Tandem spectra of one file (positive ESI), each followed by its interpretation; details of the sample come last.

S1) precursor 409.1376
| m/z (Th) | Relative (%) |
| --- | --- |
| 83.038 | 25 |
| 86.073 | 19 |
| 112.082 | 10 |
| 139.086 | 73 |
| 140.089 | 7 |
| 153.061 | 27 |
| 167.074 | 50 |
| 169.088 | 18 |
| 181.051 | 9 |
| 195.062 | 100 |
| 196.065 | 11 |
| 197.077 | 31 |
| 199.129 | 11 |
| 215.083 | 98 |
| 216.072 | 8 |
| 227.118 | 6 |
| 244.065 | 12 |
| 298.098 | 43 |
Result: Ranked ion formulas (unconfirmed): C20H20F3N2O4+ (89% of fragment height). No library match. RT 2.4 min.

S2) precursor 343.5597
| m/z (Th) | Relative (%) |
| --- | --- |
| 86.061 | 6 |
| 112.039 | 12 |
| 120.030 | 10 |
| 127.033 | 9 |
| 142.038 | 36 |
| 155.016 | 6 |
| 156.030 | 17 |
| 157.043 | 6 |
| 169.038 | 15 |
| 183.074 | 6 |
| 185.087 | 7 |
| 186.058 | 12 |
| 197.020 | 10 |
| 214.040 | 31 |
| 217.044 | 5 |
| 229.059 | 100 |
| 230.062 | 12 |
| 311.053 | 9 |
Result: Small ions: 112.039 C5H6NO2+, 86.061 C4H8NO+. No confident formula. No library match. RT 2.5 min.

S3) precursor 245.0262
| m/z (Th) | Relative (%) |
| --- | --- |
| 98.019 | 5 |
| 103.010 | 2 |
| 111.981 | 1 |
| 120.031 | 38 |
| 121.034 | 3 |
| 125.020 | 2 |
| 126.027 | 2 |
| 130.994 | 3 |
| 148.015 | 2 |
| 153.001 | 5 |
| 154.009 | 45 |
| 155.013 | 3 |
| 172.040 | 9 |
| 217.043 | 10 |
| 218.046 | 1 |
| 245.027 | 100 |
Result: Ranked ion formulas (unconfirmed): C8H10ClN4OS+ (77% of fragment height). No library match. RT 2.5 min.

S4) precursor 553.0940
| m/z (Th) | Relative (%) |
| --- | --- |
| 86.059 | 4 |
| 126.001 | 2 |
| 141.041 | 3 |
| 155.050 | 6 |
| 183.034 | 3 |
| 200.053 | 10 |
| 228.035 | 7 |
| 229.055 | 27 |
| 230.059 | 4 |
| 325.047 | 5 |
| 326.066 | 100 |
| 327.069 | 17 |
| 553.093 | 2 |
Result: Ranked ion formulas (unconfirmed): C14H27N4O15P2+ (100% of fragment height); C23H25N2O10S2+ (100% of fragment height). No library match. RT 2.6 min.

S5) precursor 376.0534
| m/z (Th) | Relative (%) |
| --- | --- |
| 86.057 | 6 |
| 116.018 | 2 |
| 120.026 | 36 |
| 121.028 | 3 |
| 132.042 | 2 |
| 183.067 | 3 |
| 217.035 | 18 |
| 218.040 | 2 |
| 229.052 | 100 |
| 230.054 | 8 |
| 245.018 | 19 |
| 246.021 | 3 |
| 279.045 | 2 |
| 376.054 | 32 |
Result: No confident formula. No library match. RT 2.6 min.

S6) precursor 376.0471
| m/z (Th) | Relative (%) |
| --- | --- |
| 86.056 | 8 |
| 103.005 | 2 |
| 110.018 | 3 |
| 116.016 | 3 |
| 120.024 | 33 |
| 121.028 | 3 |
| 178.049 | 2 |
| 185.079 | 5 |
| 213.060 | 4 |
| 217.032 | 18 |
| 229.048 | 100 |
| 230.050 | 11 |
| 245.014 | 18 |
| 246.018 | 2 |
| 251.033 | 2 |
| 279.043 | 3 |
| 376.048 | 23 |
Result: No confident formula. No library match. RT 2.6 min.

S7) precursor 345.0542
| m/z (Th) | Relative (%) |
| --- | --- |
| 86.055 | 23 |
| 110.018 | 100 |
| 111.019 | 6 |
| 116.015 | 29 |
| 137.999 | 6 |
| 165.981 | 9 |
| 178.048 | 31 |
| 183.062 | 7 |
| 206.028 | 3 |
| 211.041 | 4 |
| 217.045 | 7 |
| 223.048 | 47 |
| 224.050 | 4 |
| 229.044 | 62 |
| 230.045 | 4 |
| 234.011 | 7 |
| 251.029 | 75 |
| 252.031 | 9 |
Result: Ranked ion formulas (unconfirmed): C16H13N2O5S+ (88% of fragment height). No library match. RT 2.6 min.

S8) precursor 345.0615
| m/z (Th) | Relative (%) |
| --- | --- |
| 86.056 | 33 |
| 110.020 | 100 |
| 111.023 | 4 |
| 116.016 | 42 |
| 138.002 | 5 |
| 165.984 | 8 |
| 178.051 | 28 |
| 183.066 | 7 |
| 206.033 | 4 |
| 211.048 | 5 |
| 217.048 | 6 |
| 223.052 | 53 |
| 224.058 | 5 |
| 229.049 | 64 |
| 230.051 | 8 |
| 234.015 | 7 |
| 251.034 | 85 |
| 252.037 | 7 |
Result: No confident formula. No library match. RT 2.6 min.

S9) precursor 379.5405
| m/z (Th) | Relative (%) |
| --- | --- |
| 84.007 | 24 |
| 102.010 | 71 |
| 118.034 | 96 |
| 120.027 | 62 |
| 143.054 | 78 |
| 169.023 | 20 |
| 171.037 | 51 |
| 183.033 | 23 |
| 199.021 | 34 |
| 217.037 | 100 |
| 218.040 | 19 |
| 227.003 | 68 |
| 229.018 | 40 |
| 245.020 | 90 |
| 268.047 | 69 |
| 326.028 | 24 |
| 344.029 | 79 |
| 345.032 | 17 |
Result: Small ions: 169.023 C6H5N2O4+, 84.007 C3H2NO2+. No confident formula. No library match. RT 2.6 min.

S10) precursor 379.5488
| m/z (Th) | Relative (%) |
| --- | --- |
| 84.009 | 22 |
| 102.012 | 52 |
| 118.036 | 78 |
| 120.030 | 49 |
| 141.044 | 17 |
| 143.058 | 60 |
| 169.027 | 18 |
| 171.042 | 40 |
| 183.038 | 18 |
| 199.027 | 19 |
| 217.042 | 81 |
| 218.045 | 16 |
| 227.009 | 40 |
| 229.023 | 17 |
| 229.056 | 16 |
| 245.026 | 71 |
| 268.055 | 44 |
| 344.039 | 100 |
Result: Small ions: 84.009 C3H2NO2+. No confident formula. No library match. RT 2.7 min.

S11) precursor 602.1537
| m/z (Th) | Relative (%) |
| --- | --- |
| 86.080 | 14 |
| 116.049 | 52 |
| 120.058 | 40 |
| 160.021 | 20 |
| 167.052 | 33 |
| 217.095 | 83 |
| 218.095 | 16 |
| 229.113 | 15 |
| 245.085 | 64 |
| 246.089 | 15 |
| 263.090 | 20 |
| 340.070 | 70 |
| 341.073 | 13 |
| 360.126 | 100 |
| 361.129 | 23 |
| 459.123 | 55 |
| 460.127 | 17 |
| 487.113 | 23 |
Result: Ranked ion formulas (unconfirmed): C25H32NO14S+ (97% of fragment height). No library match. RT 2.8 min.

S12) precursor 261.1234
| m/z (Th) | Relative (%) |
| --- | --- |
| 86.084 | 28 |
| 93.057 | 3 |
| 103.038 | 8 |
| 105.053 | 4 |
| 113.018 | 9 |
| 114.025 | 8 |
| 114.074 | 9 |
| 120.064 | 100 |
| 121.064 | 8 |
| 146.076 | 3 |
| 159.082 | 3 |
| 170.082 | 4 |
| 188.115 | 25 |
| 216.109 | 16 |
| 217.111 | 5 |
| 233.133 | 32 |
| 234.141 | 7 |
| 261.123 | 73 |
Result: Small ions: 120.064 C4H10NO3+, 103.038 C4H7O3+. No confident formula. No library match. RT 2.8 min.

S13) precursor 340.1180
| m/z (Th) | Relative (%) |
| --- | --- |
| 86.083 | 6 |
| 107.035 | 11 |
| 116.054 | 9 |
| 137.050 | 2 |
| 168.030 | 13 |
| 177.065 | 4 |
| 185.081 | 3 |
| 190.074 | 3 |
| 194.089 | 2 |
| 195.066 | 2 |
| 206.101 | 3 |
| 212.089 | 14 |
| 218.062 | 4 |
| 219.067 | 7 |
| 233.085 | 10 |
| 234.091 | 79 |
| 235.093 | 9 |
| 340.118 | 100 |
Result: Ranked ion formulas (unconfirmed): C11H22N3O7S+ (92% of fragment height). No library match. RT 2.8 min.

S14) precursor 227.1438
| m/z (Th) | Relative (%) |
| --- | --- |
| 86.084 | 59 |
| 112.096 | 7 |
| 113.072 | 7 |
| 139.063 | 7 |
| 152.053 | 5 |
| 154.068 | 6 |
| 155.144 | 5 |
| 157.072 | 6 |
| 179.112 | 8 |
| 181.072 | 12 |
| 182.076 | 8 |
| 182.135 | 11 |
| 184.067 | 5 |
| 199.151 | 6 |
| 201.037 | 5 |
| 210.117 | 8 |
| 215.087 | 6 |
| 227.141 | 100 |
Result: Neutral losses: NH3 to 210.117. No confident formula. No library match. RT 2.9 min.

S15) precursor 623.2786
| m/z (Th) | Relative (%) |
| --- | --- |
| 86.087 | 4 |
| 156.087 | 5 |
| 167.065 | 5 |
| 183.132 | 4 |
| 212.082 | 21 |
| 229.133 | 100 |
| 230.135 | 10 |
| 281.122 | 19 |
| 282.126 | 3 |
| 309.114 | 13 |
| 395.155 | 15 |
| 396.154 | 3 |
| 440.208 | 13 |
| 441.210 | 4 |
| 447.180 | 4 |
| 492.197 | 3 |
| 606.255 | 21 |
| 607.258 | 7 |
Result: Neutral losses: NH3 to 606.255. Ranked ion formulas (unconfirmed): C25H43N4O14+ (90% of fragment height). Assuming C25H43N4O14+: fragments: 606.255 C25H40N3O14+, 440.208 C18H34NO11+, 395.155 C16H27O11+, 229.133 C14H17N2O+, 212.082 C12H10N3O+, 167.065 C4H11N2O5+. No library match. RT 2.9 min.

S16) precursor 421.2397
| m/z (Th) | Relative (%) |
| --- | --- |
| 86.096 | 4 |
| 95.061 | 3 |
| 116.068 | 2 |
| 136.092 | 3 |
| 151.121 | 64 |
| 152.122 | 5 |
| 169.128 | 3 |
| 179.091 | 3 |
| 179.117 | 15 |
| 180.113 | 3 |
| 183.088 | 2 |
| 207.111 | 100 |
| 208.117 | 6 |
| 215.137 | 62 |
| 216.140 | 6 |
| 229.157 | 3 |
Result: Ion C21H33N4O5+, likely [M+H]+ of C21H32N4O5; structure open. Likely class: Carboxylic acids and derivatives. Estimated probability 0.82. RT 2.9 min.
Assigned peaks: 151.121 C9H15N2+; 179.117 C10H15N2O+; 207.111 C11H15N2O2+; 215.137 C10H19N2O3+

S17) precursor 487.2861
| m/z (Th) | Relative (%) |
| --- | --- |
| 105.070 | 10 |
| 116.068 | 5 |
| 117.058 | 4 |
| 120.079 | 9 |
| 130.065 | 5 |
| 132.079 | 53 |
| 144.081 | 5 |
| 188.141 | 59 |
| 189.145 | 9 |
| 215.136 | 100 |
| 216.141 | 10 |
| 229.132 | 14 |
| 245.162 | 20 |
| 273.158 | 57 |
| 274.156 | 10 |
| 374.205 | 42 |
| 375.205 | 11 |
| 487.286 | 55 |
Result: Ion C26H39N4O5+, likely [M+H]+ of C26H38N4O5; structure open. Estimated probability 0.76. RT 2.9 min.
Assigned peaks: 105.070 C8H9+; 120.079 C8H10N+; 130.065 C9H8N+; 144.081 C10H10N+; 188.141 C13H18N+; 215.136 C10H19N2O3+; 229.132 C14H17N2O+; 274.156 C15H20N3O2+; 374.205 C20H28N3O4+ (loss of C6H11NO); 487.286 C26H39N4O5+ precursor

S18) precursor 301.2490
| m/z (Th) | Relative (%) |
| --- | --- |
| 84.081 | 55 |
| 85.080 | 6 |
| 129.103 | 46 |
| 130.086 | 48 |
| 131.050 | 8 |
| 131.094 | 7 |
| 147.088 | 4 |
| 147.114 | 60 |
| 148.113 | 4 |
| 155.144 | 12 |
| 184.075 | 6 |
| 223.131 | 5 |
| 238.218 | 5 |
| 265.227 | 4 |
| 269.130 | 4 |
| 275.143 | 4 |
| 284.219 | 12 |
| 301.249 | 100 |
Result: [M+H]+ of C16H32N2O3; best candidate, uncertain: Lys-C10:0, CCCCCCCCCC(=O)NC(CCCCN)C(=O)O. Likely class: Carboxylic acids and derivatives. Estimated probability 0.54. RT 3.0 min.
Possible structures for C16H32N2O3 [M+H]+ (probability): 0.54 Lys-C10:0, CCCCCCCCCC(=O)NC(CCCCN)C(=O)O; 0.46 not listed
Assigned peaks: 84.081 C5H10N+; 129.103 C6H13N2O+ (loss of C10H20O2); 130.086 C6H12NO2+ (loss of C10H21NO); 131.050 C9H7O+ (loss of C7H26N2O2); 148.113 C10H14N+ (loss of C6H19NO3); 238.218 C15H28NO+ (loss of CH5NO2); 265.227 C16H29N2O+ (loss of 2 H2O); 284.219 C16H30NO3+ (loss of NH3); 301.249 C16H33N2O3+ precursor

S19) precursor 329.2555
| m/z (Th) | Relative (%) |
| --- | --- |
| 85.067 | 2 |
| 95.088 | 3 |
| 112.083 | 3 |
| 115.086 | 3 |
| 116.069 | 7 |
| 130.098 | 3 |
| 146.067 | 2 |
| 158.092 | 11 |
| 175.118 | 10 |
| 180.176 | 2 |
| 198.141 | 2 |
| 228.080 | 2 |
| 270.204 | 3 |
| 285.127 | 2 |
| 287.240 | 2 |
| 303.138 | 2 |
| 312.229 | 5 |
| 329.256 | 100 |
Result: Ion C16H33N4O3+, likely [M+H]+ of C16H32N4O3; structure open. Likely class: Carboxylic acids and derivatives. Estimated probability 0.75. RT 3.0 min.
Assigned peaks: 115.086 C5H11N2O+; 130.098 C5H12N3O+ (loss of C11H21NO2); 158.092 C6H12N3O2+ (loss of C10H21NO); 175.118 C6H15N4O2+ (loss of C10H18O); 180.176 C12H22N+ (loss of C4H11N3O3); 270.204 C15H28NO3+ (loss of CH5N3); 312.229 C16H30N3O3+ (loss of NH3); 329.256 C16H33N4O3+ precursor

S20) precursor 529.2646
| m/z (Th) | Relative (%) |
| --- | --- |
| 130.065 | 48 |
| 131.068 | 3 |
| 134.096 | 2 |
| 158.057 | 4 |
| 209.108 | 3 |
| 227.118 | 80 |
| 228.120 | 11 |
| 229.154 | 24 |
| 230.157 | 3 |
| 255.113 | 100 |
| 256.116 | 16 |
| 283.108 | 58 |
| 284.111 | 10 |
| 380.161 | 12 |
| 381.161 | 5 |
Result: Ion formula probably C27H37N4O7+. This ion alone may not settle the call. Estimated probability 0.90. RT 3.0 min.
Assigned peaks: 130.065 C9H8N+; 227.118 C14H15N2O+; 229.154 C11H21N2O3+; 255.113 C15H15N2O2+; 283.108 C16H15N2O3+

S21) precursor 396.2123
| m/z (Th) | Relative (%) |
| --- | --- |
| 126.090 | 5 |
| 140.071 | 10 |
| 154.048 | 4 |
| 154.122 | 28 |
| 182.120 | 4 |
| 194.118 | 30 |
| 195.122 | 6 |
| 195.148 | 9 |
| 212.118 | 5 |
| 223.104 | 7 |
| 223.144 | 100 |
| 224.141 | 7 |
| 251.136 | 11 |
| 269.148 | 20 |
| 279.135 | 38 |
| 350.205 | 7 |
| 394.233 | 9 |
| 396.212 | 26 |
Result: Ion C19H30N3O6+, likely [M+H]+ of C19H29N3O6; structure open. Likely class: Carboxylic acids and derivatives. Estimated probability 0.74. RT 3.0 min.
Assigned peaks: 126.090 C7H12NO+; 140.071 C7H10NO2+; 154.048 C7H8NO3+; 154.122 C9H16NO+; 194.118 C11H16NO2+; 195.148 C11H19N2O+; 212.118 C13H14N3+ (loss of C6H16O6); 223.144 C12H19N2O2+ (loss of C7H11NO4); 224.141 C16H18N+ (loss of C3H12N2O6); 269.148 C13H21N2O4+ (loss of C6H9NO2); 279.135 C14H19N2O4+ (loss of C5H11NO2); 350.205 C18H28N3O4+ (loss of CH2O2); 396.212 C19H30N3O6+ precursor

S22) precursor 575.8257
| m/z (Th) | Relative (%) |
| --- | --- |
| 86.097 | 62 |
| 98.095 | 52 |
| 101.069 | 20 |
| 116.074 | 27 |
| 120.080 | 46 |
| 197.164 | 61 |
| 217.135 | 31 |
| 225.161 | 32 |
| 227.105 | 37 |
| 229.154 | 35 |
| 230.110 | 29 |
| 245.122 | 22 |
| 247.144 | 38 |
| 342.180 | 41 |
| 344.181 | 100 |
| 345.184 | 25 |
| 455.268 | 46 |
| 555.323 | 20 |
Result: Small ions: 101.069 C4H9N2O+, 98.095 C6H12N+, 86.097 C5H12N+. Often a marker: 86.097 (leucine or isoleucine immonium); isomers are possible. No confident formula. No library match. RT 3.1 min.

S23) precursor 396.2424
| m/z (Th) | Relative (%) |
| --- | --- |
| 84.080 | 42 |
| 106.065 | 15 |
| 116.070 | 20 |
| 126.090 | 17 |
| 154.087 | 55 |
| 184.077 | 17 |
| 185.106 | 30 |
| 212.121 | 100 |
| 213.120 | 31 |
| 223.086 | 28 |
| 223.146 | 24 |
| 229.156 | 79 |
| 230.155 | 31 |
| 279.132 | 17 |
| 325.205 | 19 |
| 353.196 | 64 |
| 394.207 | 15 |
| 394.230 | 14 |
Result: Small ions: 116.070 C5H10NO2+, 106.065 C7H8N+, 84.080 C5H10N+. Often a marker: 84.080 (lysine or pipecolate immonium); isomers are possible. No confident formula. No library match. RT 3.1 min.

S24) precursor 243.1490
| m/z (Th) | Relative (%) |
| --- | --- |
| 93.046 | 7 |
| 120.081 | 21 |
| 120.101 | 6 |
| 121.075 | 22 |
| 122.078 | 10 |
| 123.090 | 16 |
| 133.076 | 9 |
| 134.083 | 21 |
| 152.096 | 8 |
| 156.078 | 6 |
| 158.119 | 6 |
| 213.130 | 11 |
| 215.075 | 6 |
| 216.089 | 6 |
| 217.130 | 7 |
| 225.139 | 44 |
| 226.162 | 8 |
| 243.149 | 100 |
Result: Ion formula probably C15H19N2O+. RT 3.1 min.

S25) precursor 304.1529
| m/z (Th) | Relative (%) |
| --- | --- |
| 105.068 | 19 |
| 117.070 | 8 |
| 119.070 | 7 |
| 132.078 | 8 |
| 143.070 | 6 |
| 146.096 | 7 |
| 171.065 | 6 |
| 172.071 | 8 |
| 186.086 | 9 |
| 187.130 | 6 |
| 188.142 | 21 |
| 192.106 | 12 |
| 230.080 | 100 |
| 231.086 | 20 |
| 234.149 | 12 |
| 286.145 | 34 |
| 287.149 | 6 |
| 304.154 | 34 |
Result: Composition C17H22NO4+; not identified further. A better scan would help confirm this. Estimated probability 0.92. RT 3.1 min.
Possible structures for C17H21NO4 [M+H]+ (probability): 0.18 Hydromorphinol, CN1CCC23c4c5ccc(O)c4OC2C(O)CCC3(O)C1C5; 0.82 not listed
Assigned peaks: 105.068 C8H9+ (loss of C9H13NO4); 117.070 C9H9+ (loss of C8H13NO4); 119.070 C5H11O3+ (loss of C12H11NO); 143.070 C7H11O3+ (loss of C10H11NO); 146.096 C10H12N+ (loss of C7H10O4); 171.065 C8H11O4+ (loss of C9H11N); 188.142 C13H18N+ (loss of C4H4O4); 230.080 C13H12NO3+ (loss of C4H10O); 234.149 C14H20NO2+ (loss of C3H2O2); 286.145 C17H20NO3+ (loss of H2O); 304.154 C17H22NO4+ precursor

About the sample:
Organism listed for the study: Escherichia coli
Mass spectrometer: maXis 4G
Medium: tryptic soy broth
Extract: solid-phase extraction, methanol eluate
Material: culture supernatant
Title: AMG Bloom Attack
